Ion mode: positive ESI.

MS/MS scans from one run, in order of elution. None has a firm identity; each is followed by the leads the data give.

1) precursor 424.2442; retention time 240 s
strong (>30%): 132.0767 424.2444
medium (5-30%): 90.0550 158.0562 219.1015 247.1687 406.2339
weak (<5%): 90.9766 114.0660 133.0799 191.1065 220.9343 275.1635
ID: Losses from the precursor: H2O to 406.2339. Tentative composition C21H34N3O6+. (p = 0.74)

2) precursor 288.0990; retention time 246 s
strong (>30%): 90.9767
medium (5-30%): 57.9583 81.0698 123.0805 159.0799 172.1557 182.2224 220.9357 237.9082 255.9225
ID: Small ions: 123.0805 C8H11O+, 81.0698 C6H9+.

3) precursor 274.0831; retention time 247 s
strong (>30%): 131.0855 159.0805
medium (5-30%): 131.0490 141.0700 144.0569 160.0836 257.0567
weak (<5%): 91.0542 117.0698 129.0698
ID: Losses from the precursor: NH3 to 257.0567. Main product ions: 257.0567 C11H14O5P+, 141.0700 C11H9+, 131.0855 C10H11+, 131.0490 C9H7O+. Tentative composition C11H17NO5P+. (p = 0.63)

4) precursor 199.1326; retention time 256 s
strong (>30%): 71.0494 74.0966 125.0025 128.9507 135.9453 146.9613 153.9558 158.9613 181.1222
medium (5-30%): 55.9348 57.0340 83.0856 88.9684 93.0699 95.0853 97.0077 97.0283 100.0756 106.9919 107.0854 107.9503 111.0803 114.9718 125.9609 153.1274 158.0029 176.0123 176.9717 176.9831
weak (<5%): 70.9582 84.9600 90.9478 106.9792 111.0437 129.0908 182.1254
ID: Losses from the precursor: H2O to 181.1222, CH2O2 to 153.1274. Tentative composition C11H19O3+. Some main peaks are unassigned, so the spectrum may be mixed.

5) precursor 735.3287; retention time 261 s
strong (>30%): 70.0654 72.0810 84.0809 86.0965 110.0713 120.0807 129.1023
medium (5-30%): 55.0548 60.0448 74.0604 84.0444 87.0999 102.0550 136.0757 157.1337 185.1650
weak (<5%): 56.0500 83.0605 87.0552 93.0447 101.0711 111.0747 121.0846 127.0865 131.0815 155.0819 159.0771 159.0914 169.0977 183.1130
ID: Small ions: 110.0713 C5H8N3+, 86.0965 C5H12N+, 70.0654 C4H8N+. Often a marker: 110.0713 (histidine immonium), 86.0965 (leucine or isoleucine immonium), 70.0654 (proline immonium); isomers are possible. Formula candidates: C31H51N4O16+, score 0.24.

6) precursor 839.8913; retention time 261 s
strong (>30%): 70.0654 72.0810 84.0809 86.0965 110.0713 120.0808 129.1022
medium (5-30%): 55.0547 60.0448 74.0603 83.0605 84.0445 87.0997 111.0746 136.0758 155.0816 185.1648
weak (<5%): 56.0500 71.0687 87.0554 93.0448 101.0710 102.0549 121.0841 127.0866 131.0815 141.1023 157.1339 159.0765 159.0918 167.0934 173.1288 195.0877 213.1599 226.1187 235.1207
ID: Small ions: 110.0713 C5H8N3+, 86.0965 C5H12N+, 70.0654 C4H8N+. Often a marker: 110.0713 (histidine immonium), 86.0965 (leucine or isoleucine immonium), 70.0654 (proline immonium); isomers are possible.

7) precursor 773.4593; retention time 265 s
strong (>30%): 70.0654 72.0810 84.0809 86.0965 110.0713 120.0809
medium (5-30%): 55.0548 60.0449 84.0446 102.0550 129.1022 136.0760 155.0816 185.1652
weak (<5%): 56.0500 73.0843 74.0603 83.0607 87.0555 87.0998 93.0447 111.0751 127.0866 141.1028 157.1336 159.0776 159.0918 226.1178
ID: Small ions: 110.0713 C5H8N3+, 86.0965 C5H12N+, 70.0654 C4H8N+. Often a marker: 110.0713 (histidine immonium), 86.0965 (leucine or isoleucine immonium), 70.0654 (proline immonium); isomers are possible.

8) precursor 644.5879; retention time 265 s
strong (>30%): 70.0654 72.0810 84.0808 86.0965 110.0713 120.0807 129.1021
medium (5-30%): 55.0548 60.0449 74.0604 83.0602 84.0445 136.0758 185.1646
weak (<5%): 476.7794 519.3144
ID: Small ions: 110.0713 C5H8N3+, 86.0965 C5H12N+, 70.0654 C4H8N+. Often a marker: 110.0713 (histidine immonium), 86.0965 (leucine or isoleucine immonium), 70.0654 (proline immonium); isomers are possible. Formula candidates: C44H74N3+, score 0.21.

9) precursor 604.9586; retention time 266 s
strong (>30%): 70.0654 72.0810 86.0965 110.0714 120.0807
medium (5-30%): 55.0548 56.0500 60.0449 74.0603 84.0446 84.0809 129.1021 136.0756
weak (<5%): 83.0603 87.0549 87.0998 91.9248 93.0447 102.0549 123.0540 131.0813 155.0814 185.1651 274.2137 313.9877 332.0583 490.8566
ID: Small ions: 86.0965 C5H12N+, 72.0810 C4H10N+, 70.0654 C4H8N+. Often a marker: 86.0965 (leucine or isoleucine immonium), 70.0654 (proline immonium); isomers are possible.

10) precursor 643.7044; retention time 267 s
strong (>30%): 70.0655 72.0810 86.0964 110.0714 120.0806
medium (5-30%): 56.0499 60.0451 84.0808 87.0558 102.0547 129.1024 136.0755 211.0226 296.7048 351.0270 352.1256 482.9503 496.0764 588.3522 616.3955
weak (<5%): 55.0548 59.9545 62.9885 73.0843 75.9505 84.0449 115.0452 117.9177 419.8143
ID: Small ions: 86.0964 C5H12N+, 72.0810 C4H10N+, 70.0655 C4H8N+. Often a marker: 86.0964 (leucine or isoleucine immonium), 70.0655 (proline immonium); isomers are possible.

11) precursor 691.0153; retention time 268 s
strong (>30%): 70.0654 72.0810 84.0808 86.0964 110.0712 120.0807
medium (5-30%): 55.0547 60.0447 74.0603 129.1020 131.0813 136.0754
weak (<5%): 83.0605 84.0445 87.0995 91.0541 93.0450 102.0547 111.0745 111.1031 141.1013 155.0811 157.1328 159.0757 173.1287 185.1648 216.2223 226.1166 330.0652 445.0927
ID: Small ions: 110.0712 C5H8N3+, 86.0964 C5H12N+, 70.0654 C4H8N+. Often a marker: 110.0712 (histidine immonium), 86.0964 (leucine or isoleucine immonium), 70.0654 (proline immonium); isomers are possible.

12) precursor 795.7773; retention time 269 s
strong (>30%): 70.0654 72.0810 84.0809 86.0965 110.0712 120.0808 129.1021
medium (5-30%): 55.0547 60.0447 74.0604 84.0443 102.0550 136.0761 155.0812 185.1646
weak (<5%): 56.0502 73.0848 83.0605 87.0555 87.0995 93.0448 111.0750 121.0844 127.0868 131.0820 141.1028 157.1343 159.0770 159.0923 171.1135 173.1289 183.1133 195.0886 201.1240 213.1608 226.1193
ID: Small ions: 110.0712 C5H8N3+, 86.0965 C5H12N+, 70.0654 C4H8N+. Often a marker: 110.0712 (histidine immonium), 86.0965 (leucine or isoleucine immonium), 70.0654 (proline immonium); isomers are possible.

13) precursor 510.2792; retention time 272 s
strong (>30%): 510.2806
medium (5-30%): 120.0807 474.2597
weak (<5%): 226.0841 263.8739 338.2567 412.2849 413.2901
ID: Losses from the precursor: 2 H2O to 474.2597. Small ions: 120.0807 C8H10N+. Often a marker: 120.0807 (phenylalanine immonium); isomers are possible.

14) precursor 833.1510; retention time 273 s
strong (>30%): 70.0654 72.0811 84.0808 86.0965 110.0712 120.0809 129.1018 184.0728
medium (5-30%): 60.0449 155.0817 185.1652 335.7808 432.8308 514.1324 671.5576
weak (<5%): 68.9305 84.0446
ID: Small ions: 110.0712 C5H8N3+, 86.0965 C5H12N+, 70.0654 C4H8N+. Often a marker: 110.0712 (histidine immonium), 70.0654 (proline immonium); isomers are possible.

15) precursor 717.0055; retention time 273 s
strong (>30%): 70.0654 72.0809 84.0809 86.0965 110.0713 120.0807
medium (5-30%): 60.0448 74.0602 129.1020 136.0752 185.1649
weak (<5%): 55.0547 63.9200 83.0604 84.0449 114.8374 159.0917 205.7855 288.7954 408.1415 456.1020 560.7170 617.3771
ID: Small ions: 110.0713 C5H8N3+, 86.0965 C5H12N+, 70.0654 C4H8N+. Often a marker: 110.0713 (histidine immonium), 86.0965 (leucine or isoleucine immonium), 70.0654 (proline immonium); isomers are possible.

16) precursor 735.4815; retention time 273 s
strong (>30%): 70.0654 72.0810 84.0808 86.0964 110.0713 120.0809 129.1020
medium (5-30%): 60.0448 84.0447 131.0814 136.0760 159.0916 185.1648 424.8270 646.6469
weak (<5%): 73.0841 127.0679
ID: Small ions: 110.0713 C5H8N3+, 86.0964 C5H12N+, 70.0654 C4H8N+. Often a marker: 110.0713 (histidine immonium), 86.0964 (leucine or isoleucine immonium), 70.0654 (proline immonium); isomers are possible.
